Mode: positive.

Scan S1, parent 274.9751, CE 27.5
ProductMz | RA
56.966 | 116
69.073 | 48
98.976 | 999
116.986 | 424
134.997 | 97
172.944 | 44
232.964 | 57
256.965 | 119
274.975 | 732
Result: Likely inorganic or metal-containing ion. Estimated probability 0.80.

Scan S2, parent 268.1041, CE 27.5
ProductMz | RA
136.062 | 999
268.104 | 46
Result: Likely formula C10H13N5O4 ([M+H]+, ion C10H14N5O4+). Estimated probability 0.77.
Possible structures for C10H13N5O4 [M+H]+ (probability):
- 14% 2-(hydroxymethyl)-5-(2-imino-1H-purin-9-yl)oxolane-3,4-diol, N=c1nc2c(c[nH]1)ncn2C1OC(CO)C(O)C1O
- 6% Adenosine, Nc1ncnc2c1ncn2C1OC(CO)C(O)C1O
- 80% other
Fragment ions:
- m/z 136.062 C5H6N5+ (C5H8O4 lost)
- m/z 268.104 C10H14N5O4+ precursor

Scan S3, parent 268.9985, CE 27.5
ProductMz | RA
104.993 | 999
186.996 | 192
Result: Likely salt cluster ion: C6H9O6Na4+. Estimated probability 0.97.

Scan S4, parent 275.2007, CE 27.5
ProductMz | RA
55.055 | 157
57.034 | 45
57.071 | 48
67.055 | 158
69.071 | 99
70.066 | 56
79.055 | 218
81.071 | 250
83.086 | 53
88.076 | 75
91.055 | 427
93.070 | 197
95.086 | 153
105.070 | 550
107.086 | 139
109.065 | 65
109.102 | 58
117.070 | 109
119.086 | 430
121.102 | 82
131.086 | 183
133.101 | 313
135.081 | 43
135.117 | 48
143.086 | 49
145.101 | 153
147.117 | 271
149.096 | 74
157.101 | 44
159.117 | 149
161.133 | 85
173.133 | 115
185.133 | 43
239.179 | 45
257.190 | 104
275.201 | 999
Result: Mass differences fit H2O to 257.190. Fragments with one fitting formula: 173.133 C13H17+, 161.133 C12H17+, 159.117 C12H15+, 157.101 C12H13+, 149.096 C10H13O+, 147.117 C11H15+, 145.101 C11H13+, 143.086 C11H11+, 135.117 C10H15+, 135.081 C9H11O+, 133.101 C10H13+, 131.086 C10H11+, 121.102 C9H13+, 119.086 C9H11+, 117.070 C9H9+, 109.102 C8H13+, 109.065 C7H9O+, 107.086 C8H11+, 105.070 C8H9+, 95.086 C7H11+, 93.070 C7H9+, 91.055 C7H7+, 83.086 C6H11+. Possible markers: 91.055 (benzyl or tropylium).

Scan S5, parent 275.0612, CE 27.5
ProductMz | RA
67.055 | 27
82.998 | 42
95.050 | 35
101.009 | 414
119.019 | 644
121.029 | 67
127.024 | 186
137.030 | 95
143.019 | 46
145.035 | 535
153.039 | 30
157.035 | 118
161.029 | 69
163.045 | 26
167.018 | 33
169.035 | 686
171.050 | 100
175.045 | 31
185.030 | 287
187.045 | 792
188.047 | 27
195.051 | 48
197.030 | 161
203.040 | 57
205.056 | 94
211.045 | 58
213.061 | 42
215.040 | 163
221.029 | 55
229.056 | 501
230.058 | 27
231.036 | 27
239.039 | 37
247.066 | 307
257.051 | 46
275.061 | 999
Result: Mass differences fit CO to 247.066, CH2O2 to 229.056, C2H4O2 to 215.040.

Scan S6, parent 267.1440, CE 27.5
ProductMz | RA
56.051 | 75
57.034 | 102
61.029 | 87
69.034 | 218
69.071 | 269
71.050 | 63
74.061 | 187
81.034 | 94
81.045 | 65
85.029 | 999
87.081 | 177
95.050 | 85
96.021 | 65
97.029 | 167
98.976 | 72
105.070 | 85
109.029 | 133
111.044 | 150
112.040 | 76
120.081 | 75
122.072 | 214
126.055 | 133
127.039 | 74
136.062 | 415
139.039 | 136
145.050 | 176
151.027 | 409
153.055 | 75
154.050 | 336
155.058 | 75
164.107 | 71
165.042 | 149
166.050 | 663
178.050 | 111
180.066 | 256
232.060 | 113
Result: Ion formula probably C11H23O7+. Some main peaks are unassigned, so the spectrum may be mixed.

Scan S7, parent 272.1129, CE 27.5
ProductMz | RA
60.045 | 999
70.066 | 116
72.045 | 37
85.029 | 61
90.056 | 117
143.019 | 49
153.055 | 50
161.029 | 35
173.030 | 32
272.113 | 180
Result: Ion formula probably C12H18NO6+. Estimated probability 0.83.
Fragment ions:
- m/z 60.045 C2H6NO+
- m/z 70.066 C4H8N+
- m/z 85.029 C4H5O2+ (C8H13NO4 lost)
- m/z 90.056 C3H8NO2+ (C9H10O4 lost)
- m/z 153.055 C8H9O3+ (C4H9NO3 lost)
- m/z 272.113 C12H18NO6+ precursor

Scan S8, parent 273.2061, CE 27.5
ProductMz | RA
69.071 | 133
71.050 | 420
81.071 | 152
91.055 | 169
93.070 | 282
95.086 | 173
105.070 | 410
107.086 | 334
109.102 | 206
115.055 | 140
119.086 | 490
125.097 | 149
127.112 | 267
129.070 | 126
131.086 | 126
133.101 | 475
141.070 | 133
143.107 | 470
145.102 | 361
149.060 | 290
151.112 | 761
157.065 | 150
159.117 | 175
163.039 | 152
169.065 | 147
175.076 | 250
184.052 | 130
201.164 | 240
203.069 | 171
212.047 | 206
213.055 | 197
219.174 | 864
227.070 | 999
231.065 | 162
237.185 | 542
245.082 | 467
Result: Likely formula C15H28O4 ([M+H]+, ion C15H29O4+). Estimated probability 0.90.
Fragment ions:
- m/z 69.071 C5H9+
- m/z 71.050 C4H7O+
- m/z 81.071 C6H9+ (C9H20O4 lost)
- m/z 91.055 C7H7+ (C8H22O4 lost)
- m/z 93.070 C7H9+ (C8H20O4 lost)
- m/z 95.086 C7H11+ (C8H18O4 lost)
- m/z 105.070 C8H9+ (C7H20O4 lost)
- m/z 107.086 C8H11+ (C7H18O4 lost)
- m/z 109.102 C8H13+ (C7H16O4 lost)
- m/z 115.055 C9H7+ (C6H22O4 lost)
- m/z 119.086 C9H11+ (C6H18O4 lost)
- m/z 125.097 C8H13O+ (C7H16O3 lost)
- m/z 127.112 C8H15O+ (C7H14O3 lost)
- m/z 129.070 C10H9+ (C5H20O4 lost)
- m/z 131.086 C10H11+ (C5H18O4 lost)
- m/z 133.101 C10H13+ (C5H16O4 lost)
- m/z 143.107 C8H15O2+ (C7H14O2 lost)
- m/z 145.102 C11H13+ (C4H16O4 lost)
- m/z 159.117 C12H15+ (C3H14O4 lost)
- m/z 201.164 C15H21+ (H8O4 lost)
- m/z 219.174 C15H23O+ (3 H2O lost)
- m/z 237.185 C15H25O2+ (2 H2O lost)

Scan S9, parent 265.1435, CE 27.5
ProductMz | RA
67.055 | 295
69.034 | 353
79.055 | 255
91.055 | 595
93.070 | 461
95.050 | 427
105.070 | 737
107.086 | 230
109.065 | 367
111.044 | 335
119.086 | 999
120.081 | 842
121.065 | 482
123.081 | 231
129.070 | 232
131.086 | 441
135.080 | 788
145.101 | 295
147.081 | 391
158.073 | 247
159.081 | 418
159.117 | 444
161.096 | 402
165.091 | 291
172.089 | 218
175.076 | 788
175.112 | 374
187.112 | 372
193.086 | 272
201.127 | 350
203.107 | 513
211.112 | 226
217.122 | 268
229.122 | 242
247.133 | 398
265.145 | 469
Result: Mass differences fit H2O to 247.133, 2 H2O to 229.122, CH2O2 + H2O to 201.127, C6H10O4 to 119.086. Fragments with one fitting formula: 161.096 C11H13O+, 159.117 C12H15+, 145.101 C11H13+, 135.080 C9H11O+, 131.086 C10H11+, 129.070 C10H9+, 123.081 C8H11O+, 121.065 C8H9O+, 120.081 C8H10N+, 119.086 C9H11+, 111.044 C6H7O2+, 109.065 C7H9O+, 107.086 C8H11+, 105.070 C8H9+, 95.050 C6H7O+, 93.070 C7H9+, 91.055 C7H7+. Possible markers: 120.081 (phenylalanine immonium), 91.055 (benzyl or tropylium).

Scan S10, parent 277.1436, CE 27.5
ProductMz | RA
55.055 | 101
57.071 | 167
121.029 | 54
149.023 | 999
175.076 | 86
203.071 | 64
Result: Likely formula C16H20O4 ([M+H]+, ion C16H21O4+). Likely class: Benzene and substituted derivatives. Estimated probability 0.71.
Possible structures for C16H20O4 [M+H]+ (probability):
- 9% Phthalic acid, isobutyl 2-methylallyl ester, C=C(C)COC(=O)c1ccccc1C(=O)OCC(C)C
- 4% C=C(C)COC(=O)c1ccccc1C(=O)OCCCC (in silico)
- 87% other
Fragment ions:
- m/z 55.055 C4H7+
- m/z 57.071 C4H9+
- m/z 121.029 C7H5O2+ (C9H16O2 lost)
- m/z 149.023 C8H5O3+ (C8H16O lost)
- m/z 175.076 C11H11O2+ (C5H10O2 lost)
- m/z 203.071 C12H11O3+ (C4H10O lost)

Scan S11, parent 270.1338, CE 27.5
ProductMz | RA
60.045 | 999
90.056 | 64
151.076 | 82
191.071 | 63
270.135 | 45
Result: Ion formula probably C13H20NO5+. Estimated probability 0.66.
Possible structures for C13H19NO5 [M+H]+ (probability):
- 46% COc1ccc(C2NC(CO)C(O)C2O)cc1OC
- 54% other
Fragment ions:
- m/z 60.045 C2H6NO+
- m/z 90.056 C3H8NO2+ (C10H12O3 lost)
- m/z 151.076 C9H11O2+ (C4H9NO3 lost)
- m/z 191.071 C11H11O3+ (C2H9NO2 lost)
- m/z 270.135 C13H20NO5+ precursor

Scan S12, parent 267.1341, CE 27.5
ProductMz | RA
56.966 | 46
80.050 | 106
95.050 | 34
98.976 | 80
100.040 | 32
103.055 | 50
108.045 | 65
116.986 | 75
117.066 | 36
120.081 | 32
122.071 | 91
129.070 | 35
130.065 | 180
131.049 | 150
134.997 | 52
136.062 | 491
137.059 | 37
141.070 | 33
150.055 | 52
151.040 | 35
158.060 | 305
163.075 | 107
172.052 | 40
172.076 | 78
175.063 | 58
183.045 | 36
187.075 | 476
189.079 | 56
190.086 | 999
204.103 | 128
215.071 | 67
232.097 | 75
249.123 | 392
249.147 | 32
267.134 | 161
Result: Ion formula probably C13H19N2O4+. Estimated probability 0.87.
Fragment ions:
- m/z 80.050 C5H6N+ (C8H13NO4 lost)
- m/z 103.055 C8H7+ (C5H12N2O4 lost)
- m/z 108.045 C6H6NO+ (C7H13NO3 lost)
- m/z 130.065 C9H8N+ (C4H11NO4 lost)
- m/z 131.049 C9H7O+ (C4H12N2O3 lost)
- m/z 150.055 C8H8NO2+ (C5H11NO2 lost)
- m/z 158.060 C10H8NO+ (C3H11NO3 lost)
- m/z 163.075 C10H11O2+ (C3H8N2O2 lost)
- m/z 172.076 C11H10NO+ (C2H9NO3 lost)
- m/z 187.075 C12H11O2+ (CH8N2O2 lost)
- m/z 190.086 C11H12NO2+ (C2H7NO2 lost)
- m/z 204.103 C12H14NO2+ (CH5NO2 lost)
- m/z 232.097 C13H14NO3+ (H2O + NH3 lost)
- m/z 249.123 C13H17N2O3+ (H2O lost)
- m/z 267.134 C13H19N2O4+ precursor

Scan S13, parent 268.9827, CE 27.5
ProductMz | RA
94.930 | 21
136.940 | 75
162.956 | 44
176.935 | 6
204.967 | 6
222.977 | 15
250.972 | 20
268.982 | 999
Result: Likely inorganic or metal-containing ion. Estimated probability 0.80.

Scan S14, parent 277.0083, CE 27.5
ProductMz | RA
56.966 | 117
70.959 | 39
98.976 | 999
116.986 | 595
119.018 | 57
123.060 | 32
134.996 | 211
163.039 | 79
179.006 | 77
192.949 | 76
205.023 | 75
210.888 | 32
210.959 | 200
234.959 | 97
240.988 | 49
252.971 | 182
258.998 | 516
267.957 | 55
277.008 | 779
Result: Likely calcium adduct ion: CaC4H13O11+. Estimated probability 0.66.

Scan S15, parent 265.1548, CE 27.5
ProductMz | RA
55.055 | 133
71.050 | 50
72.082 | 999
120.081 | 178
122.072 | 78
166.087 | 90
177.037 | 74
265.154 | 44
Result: [M+H]+ of C14H20N2O3; probably Valylphenylalanine, CC(C)C(N)C(=O)NC(Cc1ccccc1)C(=O)O or a near isomer. Likely class: Carboxylic acids and derivatives. Estimated probability 0.76.
Possible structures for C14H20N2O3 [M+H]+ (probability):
- 76% Valylphenylalanine, CC(C)C(N)C(=O)NC(Cc1ccccc1)C(=O)O
- 24% other
Fragment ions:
- m/z 55.055 C4H7+
- m/z 71.050 C4H7O+ (C10H14N2O2 lost)
- m/z 72.082 C4H10N+ (C10H11NO3 lost)
- m/z 120.081 C8H10N+ (C6H11NO3 lost)
- m/z 166.087 C9H12NO2+ (C5H9NO lost)
- m/z 265.154 C14H21N2O3+ precursor

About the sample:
Organism listed for the study: Platycodon grandiflorus
MS platform: Q Exactive
Data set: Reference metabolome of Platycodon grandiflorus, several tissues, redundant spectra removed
